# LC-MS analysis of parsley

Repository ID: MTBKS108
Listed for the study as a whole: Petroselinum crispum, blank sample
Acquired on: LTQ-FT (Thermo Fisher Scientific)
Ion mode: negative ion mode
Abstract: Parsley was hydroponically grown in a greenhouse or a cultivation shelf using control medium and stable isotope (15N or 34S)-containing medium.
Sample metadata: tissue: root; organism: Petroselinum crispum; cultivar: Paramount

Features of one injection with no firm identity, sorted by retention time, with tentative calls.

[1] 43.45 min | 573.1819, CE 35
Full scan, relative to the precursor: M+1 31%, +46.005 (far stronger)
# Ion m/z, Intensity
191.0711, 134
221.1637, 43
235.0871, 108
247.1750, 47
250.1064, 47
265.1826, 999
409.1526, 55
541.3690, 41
Best ion formula, uncertain: C25H33O15-. A better scan would help confirm this.

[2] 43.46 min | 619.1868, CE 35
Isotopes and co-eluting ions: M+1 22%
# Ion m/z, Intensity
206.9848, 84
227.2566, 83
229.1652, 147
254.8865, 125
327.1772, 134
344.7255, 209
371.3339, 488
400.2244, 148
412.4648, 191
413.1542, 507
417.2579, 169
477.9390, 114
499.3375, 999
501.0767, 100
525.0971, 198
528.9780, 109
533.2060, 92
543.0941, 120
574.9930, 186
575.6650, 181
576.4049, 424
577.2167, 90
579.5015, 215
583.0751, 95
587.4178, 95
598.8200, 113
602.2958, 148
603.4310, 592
Best ion formula, uncertain: C26H35O17-. This ion alone may not settle the call. Much of the strong signal is not assigned to this ion.

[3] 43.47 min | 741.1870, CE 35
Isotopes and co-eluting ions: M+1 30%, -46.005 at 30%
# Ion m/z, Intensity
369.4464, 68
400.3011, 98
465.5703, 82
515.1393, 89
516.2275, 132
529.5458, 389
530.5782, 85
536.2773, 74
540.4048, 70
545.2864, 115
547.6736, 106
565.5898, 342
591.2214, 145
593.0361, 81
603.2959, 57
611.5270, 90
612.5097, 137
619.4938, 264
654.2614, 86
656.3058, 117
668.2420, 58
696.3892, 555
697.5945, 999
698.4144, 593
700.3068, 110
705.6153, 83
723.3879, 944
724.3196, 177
Best ion formula, uncertain: C32H37O20-. Much of the strong signal is not assigned to this ion.

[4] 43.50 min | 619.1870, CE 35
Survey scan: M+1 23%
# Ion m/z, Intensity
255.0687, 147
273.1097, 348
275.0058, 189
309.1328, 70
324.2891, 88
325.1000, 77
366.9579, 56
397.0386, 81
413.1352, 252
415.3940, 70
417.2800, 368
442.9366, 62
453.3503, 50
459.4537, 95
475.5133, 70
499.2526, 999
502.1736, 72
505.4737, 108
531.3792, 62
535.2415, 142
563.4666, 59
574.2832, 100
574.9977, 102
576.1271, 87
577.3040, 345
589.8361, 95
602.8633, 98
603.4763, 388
Best ion formula, uncertain: C26H35O17-. This ion alone may not settle the call. Much of the strong signal is not assigned to this ion.

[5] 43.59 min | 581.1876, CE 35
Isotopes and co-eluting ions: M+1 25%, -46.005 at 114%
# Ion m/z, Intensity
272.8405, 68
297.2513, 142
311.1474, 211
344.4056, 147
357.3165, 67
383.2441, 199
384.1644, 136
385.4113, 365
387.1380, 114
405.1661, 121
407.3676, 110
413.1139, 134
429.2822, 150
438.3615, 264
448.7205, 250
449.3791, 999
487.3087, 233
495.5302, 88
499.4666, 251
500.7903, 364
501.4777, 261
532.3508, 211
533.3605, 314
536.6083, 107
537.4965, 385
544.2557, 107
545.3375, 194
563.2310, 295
Best ion formula, uncertain: C27H33O14-. Much of the strong signal is not assigned to this ion.

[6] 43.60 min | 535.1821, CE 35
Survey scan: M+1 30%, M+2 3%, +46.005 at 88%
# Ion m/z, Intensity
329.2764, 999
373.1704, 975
Best ion formula, uncertain: C26H31O12-. This ion alone may not settle the call. Much of the strong signal is not assigned to this ion.

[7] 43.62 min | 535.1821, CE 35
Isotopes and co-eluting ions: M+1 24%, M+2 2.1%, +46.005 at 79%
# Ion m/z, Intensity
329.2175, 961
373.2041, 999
Best ion formula, uncertain: C26H31O12-. This ion alone may not settle the call.

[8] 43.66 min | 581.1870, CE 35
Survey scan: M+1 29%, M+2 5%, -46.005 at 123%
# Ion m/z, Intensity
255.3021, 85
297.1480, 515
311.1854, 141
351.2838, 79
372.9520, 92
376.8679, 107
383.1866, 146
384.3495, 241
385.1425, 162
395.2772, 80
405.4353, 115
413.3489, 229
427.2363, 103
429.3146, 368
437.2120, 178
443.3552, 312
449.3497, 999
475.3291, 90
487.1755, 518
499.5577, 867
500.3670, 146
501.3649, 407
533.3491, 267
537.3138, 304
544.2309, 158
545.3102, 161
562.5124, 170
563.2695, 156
Best ion formula, uncertain: C27H33O14-. Much of the strong signal is not assigned to this ion.
